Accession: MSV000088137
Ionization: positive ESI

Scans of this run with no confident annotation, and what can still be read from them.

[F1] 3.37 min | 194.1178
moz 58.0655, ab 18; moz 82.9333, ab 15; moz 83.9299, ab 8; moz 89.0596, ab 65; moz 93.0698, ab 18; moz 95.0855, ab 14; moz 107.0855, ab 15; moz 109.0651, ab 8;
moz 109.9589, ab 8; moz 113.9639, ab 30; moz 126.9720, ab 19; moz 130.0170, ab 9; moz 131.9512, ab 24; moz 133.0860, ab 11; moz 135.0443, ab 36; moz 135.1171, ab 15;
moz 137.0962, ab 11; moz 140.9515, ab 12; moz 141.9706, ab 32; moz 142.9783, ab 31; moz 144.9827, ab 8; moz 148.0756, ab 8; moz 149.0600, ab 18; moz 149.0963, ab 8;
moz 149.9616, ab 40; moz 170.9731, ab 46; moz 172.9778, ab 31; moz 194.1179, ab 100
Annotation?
Composition C11H16NO2+; not identified further. A better scan would help confirm this.

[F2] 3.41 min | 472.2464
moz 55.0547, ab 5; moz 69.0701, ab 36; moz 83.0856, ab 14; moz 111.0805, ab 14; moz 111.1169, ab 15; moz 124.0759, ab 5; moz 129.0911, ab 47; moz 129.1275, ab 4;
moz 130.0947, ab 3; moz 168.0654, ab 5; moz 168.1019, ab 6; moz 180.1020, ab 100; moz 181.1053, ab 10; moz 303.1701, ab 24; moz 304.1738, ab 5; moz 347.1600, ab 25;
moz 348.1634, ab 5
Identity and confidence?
Small ions: 129.0911 C7H13O2+, 111.1169 C8H15+, 111.0805 C7H11O+, 83.0856 C6H11+, 69.0701 C5H9+.

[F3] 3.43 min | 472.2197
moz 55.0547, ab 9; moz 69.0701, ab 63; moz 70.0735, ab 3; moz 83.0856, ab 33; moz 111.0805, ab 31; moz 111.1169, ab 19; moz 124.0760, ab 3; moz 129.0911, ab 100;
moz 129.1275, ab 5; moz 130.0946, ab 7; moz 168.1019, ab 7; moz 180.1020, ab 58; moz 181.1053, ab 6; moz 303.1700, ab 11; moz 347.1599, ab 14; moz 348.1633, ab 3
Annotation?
Small ions: 129.0911 C7H13O2+, 111.1169 C8H15+, 111.0805 C7H11O+, 83.0856 C6H11+, 69.0701 C5H9+, 55.0547 C4H7+.

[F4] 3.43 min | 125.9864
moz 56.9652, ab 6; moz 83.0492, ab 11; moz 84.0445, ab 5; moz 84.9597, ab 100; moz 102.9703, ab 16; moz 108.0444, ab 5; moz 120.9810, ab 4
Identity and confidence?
Probably not a sample metabolite as such: calcium adduct ion, CaC3H4NO2+. Estimated probability 0.65.

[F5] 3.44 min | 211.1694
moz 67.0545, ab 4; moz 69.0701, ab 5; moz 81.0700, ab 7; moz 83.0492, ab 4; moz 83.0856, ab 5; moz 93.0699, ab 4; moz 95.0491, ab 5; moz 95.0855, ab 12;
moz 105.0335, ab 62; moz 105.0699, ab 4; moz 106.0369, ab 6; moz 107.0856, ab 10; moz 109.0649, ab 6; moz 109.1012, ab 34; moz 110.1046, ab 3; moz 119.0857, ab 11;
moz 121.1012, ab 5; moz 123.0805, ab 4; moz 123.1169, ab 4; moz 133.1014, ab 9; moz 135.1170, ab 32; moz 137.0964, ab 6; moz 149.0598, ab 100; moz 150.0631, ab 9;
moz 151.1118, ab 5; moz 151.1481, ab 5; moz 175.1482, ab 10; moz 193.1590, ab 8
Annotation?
Ion C13H23O2+, likely [M+H]+ of C13H22O2; structure open.

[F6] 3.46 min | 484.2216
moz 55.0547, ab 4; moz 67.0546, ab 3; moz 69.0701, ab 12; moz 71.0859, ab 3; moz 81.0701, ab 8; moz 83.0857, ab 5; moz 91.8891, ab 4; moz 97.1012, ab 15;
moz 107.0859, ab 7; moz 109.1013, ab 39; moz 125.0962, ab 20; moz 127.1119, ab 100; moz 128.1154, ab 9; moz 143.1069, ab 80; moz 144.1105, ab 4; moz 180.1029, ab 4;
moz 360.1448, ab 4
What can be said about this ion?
Small ions: 143.1069 C8H15O2+, 127.1119 C8H15O+, 125.0962 C8H13O+, 109.1013 C8H13+, 107.0859 C8H11+, 97.1012 C7H13+, 83.0857 C6H11+, 81.0701 C6H9+, 69.0701 C5H9+.

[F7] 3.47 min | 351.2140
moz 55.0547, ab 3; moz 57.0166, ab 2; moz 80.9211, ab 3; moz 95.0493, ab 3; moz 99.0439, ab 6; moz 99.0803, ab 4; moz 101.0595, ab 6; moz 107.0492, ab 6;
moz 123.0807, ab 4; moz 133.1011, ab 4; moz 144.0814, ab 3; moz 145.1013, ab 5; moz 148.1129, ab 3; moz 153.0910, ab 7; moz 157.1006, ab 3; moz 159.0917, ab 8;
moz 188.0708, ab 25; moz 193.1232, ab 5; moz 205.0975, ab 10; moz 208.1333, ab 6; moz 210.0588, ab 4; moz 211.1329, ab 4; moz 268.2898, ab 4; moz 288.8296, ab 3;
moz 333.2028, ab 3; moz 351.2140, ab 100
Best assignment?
Tentative composition C18H32NaO5+. A better scan would help confirm this.

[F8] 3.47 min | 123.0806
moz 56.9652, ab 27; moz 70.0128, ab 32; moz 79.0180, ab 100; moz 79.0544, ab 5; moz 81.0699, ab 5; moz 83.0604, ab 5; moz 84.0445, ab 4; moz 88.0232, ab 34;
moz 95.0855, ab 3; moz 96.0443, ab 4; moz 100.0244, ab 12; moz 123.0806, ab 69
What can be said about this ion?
Ion C8H11O+, likely [M+H]+ of C8H10O; structure open.

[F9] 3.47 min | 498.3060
moz 95.0854, ab 23, ion C7H11+; moz 145.1013, ab 17, ion C11H13+; moz 161.1324, ab 22, ion C12H17+; moz 187.1483, ab 37, ion C14H19+; moz 233.1534, ab 19, ion C15H21O2+; moz 243.1377, ab 24, ion C16H19O2+; moz 297.2211, ab 17; moz 303.1589, ab 22;
moz 309.1846, ab 27; moz 315.2316, ab 100, ion C21H31O2+; moz 316.2350, ab 26; moz 323.2003, ab 21; moz 327.1952, ab 41; moz 339.2316, ab 26, ion C23H31O2+; moz 345.2056, ab 19; moz 351.1954, ab 27, ion C23H27O3+;
moz 357.2421, ab 31, ion C23H33O3+; moz 367.2268, ab 23, ion C24H31O3+; moz 369.2059, ab 41, ion C23H29O4+; moz 375.2527, ab 75, ion C23H35O4+; moz 376.2561, ab 21; moz 385.2374, ab 30, ion C24H33O4+; moz 387.2162, ab 39, ion C23H31O5+; moz 403.2477, ab 24, ion C24H35O5+ (loss of C2H9NO3);
moz 409.2370, ab 19, ion C26H33O4+ (loss of H11NO4); moz 427.2477, ab 27, ion C26H35O5+ (loss of H9NO3); moz 445.2582, ab 29, ion C26H37O6+ (loss of 2 H2O + NH3); moz 481.2795, ab 18, ion C26H41O8+ (loss of NH3)
Annotation?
Ion C26H44NO8+, likely [M+NH4]+ of C26H40O8; structure open. Estimated probability 0.88.

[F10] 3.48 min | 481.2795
moz 95.0854, ab 35, ion C7H11+; moz 109.1013, ab 22, ion C8H13+; moz 145.1013, ab 35, ion C11H13+; moz 159.1168, ab 30, ion C12H15+; moz 161.1325, ab 31, ion C12H17+; moz 171.1167, ab 24, ion C13H15+; moz 173.1327, ab 25, ion C13H17+; moz 187.1483, ab 51, ion C14H19+;
moz 197.1327, ab 23, ion C15H17+; moz 233.1534, ab 22, ion C15H21O2+; moz 237.1636, ab 23, ion C18H21+; moz 243.1378, ab 37, ion C16H19O2+; moz 297.2209, ab 26, ion C21H29O+; moz 303.1590, ab 36, ion C18H23O4+; moz 309.1849, ab 44; moz 315.2317, ab 100, ion C21H31O2+;
moz 316.2349, ab 27; moz 323.2000, ab 25; moz 325.2160, ab 25; moz 327.1948, ab 44; moz 339.2321, ab 33, ion C23H31O2+; moz 351.1954, ab 31, ion C23H27O3+; moz 357.2418, ab 26, ion C23H33O3+; moz 367.2263, ab 34, ion C24H31O3+;
moz 369.2057, ab 51, ion C23H29O4+; moz 375.2527, ab 54, ion C23H35O4+; moz 385.2371, ab 27, ion C24H33O4+ (loss of C2H8O4); moz 387.2162, ab 22, ion C23H31O5+ (loss of C3H10O3)
What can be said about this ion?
Tentative composition C26H41O8+. Estimated probability 0.76.

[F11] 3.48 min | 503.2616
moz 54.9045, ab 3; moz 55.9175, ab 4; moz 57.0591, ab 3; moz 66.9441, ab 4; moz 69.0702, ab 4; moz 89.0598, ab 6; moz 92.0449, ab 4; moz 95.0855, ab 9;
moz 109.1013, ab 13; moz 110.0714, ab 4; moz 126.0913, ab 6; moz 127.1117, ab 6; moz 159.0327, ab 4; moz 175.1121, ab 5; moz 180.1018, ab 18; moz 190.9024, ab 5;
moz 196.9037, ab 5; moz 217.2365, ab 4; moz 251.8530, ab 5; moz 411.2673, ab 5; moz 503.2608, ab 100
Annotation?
Tentative composition C26H40NaO8+. Another ion of the same compound would help confirm this.

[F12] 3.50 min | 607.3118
moz 87.0441, ab 3; moz 89.0597, ab 17; moz 124.0761, ab 7, ion C7H10NO+; moz 133.0863, ab 7; moz 180.1020, ab 100, ion C10H14NO2+; moz 181.1057, ab 9; moz 301.1547, ab 10, ion C17H21N2O3+; moz 303.1703, ab 31, ion C17H23N2O3+;
moz 304.1740, ab 7; moz 315.1332, ab 3
Best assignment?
Tentative composition C33H43N4O7+. Estimated probability 0.89.

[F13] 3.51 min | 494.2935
moz 58.0418, ab 5; moz 73.0286, ab 14, ion C3H5O2+; moz 80.0545, ab 7; moz 87.0441, ab 7, ion C4H7O2+; moz 89.0597, ab 32; moz 102.0676, ab 8; moz 133.0862, ab 15; moz 155.0990, ab 3;
moz 177.1124, ab 6; moz 396.3259, ab 32, ion C27H42NO+ (loss of H2O4S); moz 397.3290, ab 8; moz 414.3365, ab 100, ion C27H44NO2+ (loss of SO3); moz 415.3399, ab 29; moz 494.2933, ab 12, ion C27H44NO5S+ precursor
Annotation?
Ion C27H44NO5S+, likely [M+H]+ of C27H43NO5S; structure open. Estimated probability 0.73.

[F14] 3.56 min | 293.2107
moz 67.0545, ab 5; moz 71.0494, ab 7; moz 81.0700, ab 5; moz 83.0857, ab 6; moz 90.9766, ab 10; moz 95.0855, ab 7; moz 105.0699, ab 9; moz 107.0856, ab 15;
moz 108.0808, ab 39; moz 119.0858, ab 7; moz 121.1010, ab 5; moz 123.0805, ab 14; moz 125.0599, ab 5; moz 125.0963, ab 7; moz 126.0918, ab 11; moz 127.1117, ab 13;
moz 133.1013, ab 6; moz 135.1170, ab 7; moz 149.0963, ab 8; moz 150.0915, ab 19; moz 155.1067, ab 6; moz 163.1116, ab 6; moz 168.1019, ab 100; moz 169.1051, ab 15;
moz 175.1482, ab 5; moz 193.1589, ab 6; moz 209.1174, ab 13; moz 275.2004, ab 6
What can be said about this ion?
Ion C18H29O3+, likely [M+H]+ of C18H28O3; structure open. Much of the strong signal is not assigned to this ion.

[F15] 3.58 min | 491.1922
moz 69.0702, ab 10, ion C5H9+; moz 97.1012, ab 3; moz 125.0962, ab 5, ion C8H13O+; moz 161.1324, ab 3; moz 165.0887, ab 44, ion C8H14NaO2+; moz 166.0920, ab 4; moz 180.1019, ab 4; moz 183.0996, ab 10, ion C8H16NaO3+;
moz 202.9624, ab 6, ion C4H4NaO6S+; moz 220.9725, ab 5, ion C4H6NaO7S+; moz 237.1091, ab 7, ion C11H18NaO4+; moz 265.1045, ab 100; moz 266.1075, ab 12; moz 273.2213, ab 3; moz 281.0994, ab 3; moz 345.0612, ab 32, ion C12H18NaO8S+;
moz 346.0646, ab 4; moz 363.0718, ab 5, ion C12H20NaO9S+; moz 393.2242, ab 5, ion C20H34NaO6+ (loss of H2O4S); moz 473.1808, ab 3
Annotation?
Tentative composition C20H36NaO10S+. Estimated probability 0.77.

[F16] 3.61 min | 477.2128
moz 69.0701, ab 31, ion C5H9+; moz 89.0597, ab 7, ion C4H9O2+; moz 111.1169, ab 5, ion C8H15+; moz 133.0861, ab 4; moz 151.1093, ab 8, ion C8H16NaO+; moz 169.1200, ab 9, ion C8H18NaO2+; moz 202.9624, ab 57, ion C4H4NaO6S+; moz 220.9726, ab 100, ion C4H6NaO7S+;
moz 221.9762, ab 5; moz 233.1147, ab 3; moz 249.1099, ab 5; moz 250.1124, ab 4; moz 251.1254, ab 27, ion C12H20NaO4+; moz 252.1286, ab 3; moz 313.0721, ab 3; moz 331.0821, ab 32, ion C12H20NaO7S+;
moz 332.0850, ab 4; moz 349.0927, ab 8, ion C12H22NaO8S+; moz 441.1916, ab 5; moz 459.2018, ab 3
Annotation?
Ion C20H38NaO9S+, likely [M+Na]+ of C20H38O9S; structure open. Likely class: Fatty Acyls. Estimated probability 0.86.

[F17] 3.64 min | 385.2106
moz 55.0547, ab 6, ion C4H7+; moz 83.0856, ab 10, ion C6H11+; moz 93.0699, ab 3; moz 126.0916, ab 10, ion C7H12NO+; moz 136.8806, ab 3; moz 158.0965, ab 4, ion C11H12N+; moz 202.0835, ab 3; moz 220.0648, ab 4;
moz 238.0751, ab 10; moz 256.0859, ab 4; moz 260.1280, ab 100, ion C15H18NO3+; moz 261.1317, ab 20; moz 363.1585, ab 15; moz 381.1694, ab 6; moz 385.2092, ab 25, ion C20H30N2NaO4+ precursor
Best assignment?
Tentative composition C20H30N2NaO4+. Another ion of the same compound would help confirm this. Estimated probability 0.61.

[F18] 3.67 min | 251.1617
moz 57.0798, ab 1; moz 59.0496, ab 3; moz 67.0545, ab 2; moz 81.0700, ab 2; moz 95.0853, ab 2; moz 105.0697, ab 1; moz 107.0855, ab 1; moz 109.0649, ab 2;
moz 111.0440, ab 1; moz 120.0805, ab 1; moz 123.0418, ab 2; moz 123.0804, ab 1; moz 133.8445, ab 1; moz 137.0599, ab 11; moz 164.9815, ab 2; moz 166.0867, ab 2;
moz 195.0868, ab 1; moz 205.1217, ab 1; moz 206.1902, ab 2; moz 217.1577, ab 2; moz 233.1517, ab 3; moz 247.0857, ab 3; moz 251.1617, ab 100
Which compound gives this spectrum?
Tentative formulas, best first: C13H24NaO3+ (60% of fragment height). Losses from the precursor: H2O to 233.1517. Small ions: 95.0853 C7H11+, 81.0700 C6H9+, 67.0545 C5H7+, 59.0496 C3H7O+.

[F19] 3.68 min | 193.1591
moz 58.0656, ab 4; moz 59.0496, ab 4, ion C3H7O+; moz 71.0494, ab 4; moz 81.0699, ab 6, ion C6H9+; moz 89.0597, ab 6; moz 93.0699, ab 18, ion C7H9+; moz 95.0854, ab 6, ion C7H11+ (loss of C6H10O); moz 105.0700, ab 6, ion C8H9+ (loss of C5H12O);
moz 107.0856, ab 28, ion C8H11+ (loss of C5H10O); moz 119.0857, ab 19, ion C9H11+ (loss of C4H10O); moz 121.1013, ab 5, ion C9H13+ (loss of C4H8O); moz 123.0805, ab 3; moz 123.1167, ab 5, ion C9H15+ (loss of C4H6O); moz 130.0171, ab 4; moz 133.1014, ab 35, ion C10H13+ (loss of C3H8O); moz 134.1046, ab 5;
moz 135.0442, ab 9; moz 135.1170, ab 100, ion C10H15+ (loss of C3H6O); moz 136.1203, ab 11; moz 137.0964, ab 6, ion C9H13O+ (loss of C4H8); moz 141.9705, ab 5; moz 142.9785, ab 4; moz 147.1171, ab 4; moz 149.0599, ab 3;
moz 170.9731, ab 12; moz 175.1483, ab 37, ion C13H19+ (loss of H2O); moz 176.1515, ab 7; moz 193.1590, ab 15, ion C13H21O+ precursor
Best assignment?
Ion C13H21O+, likely [M+H]+ of C13H20O; structure open. Estimated probability 0.78.
Ranked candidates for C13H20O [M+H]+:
- Ionone, CC(=O)C=CC1C(C)=CCCC1(C)C, p=0.10
- 1-(3-methyl-6-prop-1-en-2-ylcyclohex-2-en-1-yl)propan-2-one, C=C(C)C1CCC(C)=CC1CC(C)=O, p=0.05
- pseudoionone, CC(=O)C=CC=C(C)CCC=C(C)C, p=0.04
- other, p=0.81
